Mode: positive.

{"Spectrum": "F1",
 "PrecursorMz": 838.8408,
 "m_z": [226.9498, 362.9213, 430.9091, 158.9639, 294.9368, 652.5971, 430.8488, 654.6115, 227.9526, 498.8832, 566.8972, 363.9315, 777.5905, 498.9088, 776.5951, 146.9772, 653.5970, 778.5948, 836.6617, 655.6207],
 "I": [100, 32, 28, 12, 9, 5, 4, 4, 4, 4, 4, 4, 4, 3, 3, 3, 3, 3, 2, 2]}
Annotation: Probably not a sample metabolite as such: salt cluster ion, C12H8O20F6Na11+. RT = 733 s

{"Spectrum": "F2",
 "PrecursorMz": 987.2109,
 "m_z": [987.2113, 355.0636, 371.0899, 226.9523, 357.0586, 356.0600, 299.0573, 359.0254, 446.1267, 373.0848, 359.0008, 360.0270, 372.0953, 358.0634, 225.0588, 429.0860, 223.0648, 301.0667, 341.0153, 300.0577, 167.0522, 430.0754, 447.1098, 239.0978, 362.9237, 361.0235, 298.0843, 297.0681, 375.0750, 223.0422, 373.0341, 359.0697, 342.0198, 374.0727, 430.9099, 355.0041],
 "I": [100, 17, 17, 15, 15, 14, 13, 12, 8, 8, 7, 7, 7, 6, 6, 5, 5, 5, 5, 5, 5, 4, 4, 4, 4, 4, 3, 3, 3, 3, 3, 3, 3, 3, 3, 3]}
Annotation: Likely siloxane background ion. This scan alone may not settle the call. RT = 700 s

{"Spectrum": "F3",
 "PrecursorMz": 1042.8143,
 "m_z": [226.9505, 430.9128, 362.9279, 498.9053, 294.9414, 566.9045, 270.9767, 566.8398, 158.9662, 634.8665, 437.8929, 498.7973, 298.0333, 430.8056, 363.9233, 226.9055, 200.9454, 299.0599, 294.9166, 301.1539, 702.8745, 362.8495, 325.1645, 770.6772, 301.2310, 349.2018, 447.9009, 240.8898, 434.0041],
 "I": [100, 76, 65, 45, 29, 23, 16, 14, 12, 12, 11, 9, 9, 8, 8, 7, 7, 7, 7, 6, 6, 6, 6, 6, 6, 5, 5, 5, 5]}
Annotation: Probably not a sample metabolite as such: salt cluster ion, C15H11O26F6Na14+. RT = 723 s

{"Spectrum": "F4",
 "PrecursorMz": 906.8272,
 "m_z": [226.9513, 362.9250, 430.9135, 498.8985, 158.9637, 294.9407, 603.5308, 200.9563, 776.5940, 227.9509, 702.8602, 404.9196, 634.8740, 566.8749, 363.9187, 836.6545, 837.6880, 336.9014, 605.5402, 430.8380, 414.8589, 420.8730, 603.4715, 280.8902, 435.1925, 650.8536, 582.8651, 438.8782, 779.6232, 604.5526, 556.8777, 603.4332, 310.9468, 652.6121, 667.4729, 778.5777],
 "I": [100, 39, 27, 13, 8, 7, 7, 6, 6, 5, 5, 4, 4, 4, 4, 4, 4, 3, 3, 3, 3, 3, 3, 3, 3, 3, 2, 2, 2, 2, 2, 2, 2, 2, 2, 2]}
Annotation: Probably not a sample metabolite as such: salt cluster ion, C13H13O26Na14+. RT = 738 s

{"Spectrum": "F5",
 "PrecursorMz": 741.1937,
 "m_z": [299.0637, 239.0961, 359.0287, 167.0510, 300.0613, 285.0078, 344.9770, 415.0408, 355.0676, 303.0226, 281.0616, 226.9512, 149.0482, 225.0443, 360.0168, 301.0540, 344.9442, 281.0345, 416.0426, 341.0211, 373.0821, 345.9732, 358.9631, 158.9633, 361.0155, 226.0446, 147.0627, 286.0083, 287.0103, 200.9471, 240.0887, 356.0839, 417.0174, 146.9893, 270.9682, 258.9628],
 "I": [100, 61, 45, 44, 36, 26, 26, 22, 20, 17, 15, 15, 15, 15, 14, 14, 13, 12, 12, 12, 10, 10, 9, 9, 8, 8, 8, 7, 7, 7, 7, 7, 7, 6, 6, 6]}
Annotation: Likely siloxane background ion. This scan alone may not settle the call. RT = 670 s

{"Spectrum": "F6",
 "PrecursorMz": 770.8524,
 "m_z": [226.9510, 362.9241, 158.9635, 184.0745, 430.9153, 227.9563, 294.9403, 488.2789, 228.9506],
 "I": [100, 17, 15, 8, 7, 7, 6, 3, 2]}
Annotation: Probably not a sample metabolite as such: salt cluster ion, C11H7O18F6Na10+. This scan alone may not settle the call. RT = 738 s

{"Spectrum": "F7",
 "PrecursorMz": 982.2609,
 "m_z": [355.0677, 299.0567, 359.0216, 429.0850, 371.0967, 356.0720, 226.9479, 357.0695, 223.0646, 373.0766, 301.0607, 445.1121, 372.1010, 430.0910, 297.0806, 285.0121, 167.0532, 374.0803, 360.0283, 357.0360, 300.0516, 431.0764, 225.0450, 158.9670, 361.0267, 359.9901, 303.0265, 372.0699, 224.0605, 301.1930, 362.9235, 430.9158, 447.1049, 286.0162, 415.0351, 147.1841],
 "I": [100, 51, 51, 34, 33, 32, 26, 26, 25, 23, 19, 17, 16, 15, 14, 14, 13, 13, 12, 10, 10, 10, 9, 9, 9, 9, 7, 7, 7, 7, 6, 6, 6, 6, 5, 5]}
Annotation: Likely siloxane background ion. RT = 698 s

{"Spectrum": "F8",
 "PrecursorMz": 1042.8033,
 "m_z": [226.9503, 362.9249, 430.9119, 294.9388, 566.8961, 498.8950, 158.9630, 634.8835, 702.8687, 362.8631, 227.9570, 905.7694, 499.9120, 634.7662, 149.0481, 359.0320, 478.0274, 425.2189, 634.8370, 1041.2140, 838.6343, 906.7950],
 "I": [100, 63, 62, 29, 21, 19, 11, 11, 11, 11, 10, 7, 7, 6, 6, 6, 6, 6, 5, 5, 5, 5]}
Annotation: Probably not a sample metabolite as such: salt cluster ion, C15H11O26F6Na14+. RT = 720 s

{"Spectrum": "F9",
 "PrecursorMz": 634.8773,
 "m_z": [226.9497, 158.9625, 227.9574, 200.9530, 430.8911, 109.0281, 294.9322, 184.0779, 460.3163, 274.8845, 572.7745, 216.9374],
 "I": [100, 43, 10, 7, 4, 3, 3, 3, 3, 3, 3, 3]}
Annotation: Likely inorganic or metal-containing ion. RT = 739 s

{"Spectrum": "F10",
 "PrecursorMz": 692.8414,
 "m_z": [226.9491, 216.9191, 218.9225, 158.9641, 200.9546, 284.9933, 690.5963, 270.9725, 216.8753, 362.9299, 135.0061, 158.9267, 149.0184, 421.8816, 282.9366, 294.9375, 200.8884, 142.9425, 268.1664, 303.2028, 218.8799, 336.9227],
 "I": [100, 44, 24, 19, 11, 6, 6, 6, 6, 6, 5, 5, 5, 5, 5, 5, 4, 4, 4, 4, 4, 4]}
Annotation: Likely inorganic or metal-containing ion. RT = 726 s

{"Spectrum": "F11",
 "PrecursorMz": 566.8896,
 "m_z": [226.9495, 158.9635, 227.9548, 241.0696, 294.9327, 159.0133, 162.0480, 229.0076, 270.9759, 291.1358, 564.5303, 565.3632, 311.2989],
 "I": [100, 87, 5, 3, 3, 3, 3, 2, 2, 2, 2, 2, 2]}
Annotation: Probably not a sample metabolite as such: salt cluster ion, C8O8F12Na5+. RT = 694 s

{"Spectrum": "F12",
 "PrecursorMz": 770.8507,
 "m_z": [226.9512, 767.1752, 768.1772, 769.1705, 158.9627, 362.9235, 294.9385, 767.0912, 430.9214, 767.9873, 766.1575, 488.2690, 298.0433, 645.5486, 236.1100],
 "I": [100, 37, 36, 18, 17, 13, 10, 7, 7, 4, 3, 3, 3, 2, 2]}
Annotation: Probably not a sample metabolite as such: salt cluster ion, C11H7O18F6Na10+. This scan alone may not settle the call. RT = 669 s

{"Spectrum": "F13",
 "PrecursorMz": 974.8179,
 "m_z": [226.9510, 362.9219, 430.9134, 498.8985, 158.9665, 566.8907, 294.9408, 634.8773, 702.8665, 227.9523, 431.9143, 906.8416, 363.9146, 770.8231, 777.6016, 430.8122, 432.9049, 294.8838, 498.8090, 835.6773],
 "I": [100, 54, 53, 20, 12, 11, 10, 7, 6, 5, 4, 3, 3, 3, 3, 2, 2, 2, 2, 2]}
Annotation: Probably not a sample metabolite as such: salt cluster ion, C14H14O28Na15+. RT = 734 s

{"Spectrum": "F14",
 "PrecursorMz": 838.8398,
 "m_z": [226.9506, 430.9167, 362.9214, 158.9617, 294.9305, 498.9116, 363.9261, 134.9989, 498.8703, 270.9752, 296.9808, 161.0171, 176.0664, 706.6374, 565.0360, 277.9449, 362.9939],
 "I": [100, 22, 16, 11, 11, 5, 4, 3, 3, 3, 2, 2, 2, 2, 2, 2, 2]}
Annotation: Probably not a sample metabolite as such: salt cluster ion, C12H8O20F6Na11+. RT = 697 s

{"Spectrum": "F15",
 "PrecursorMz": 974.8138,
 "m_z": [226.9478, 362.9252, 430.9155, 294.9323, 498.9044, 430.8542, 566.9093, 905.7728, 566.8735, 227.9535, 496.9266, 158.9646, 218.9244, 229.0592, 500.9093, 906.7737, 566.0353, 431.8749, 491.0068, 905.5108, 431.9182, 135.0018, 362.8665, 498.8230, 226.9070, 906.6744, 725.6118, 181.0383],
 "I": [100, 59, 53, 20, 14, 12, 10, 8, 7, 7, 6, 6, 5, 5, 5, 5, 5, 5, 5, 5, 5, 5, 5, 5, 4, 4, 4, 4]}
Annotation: Probably not a sample metabolite as such: salt cluster ion, C14H14O28Na15+. RT = 707 s

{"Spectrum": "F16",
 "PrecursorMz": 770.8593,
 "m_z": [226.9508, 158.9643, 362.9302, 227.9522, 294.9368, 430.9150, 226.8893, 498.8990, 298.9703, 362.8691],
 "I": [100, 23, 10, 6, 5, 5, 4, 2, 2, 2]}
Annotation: Probably not a sample metabolite as such: salt cluster ion, C11H7O18F6Na10+. RT = 710 s

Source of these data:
Source given for the study: animalia
MS platform: maXis
Preparation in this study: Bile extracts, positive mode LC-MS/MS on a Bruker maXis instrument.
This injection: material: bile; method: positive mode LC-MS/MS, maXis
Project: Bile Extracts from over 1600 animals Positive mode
Tags: Bile Acids, Animals, Bile Salts
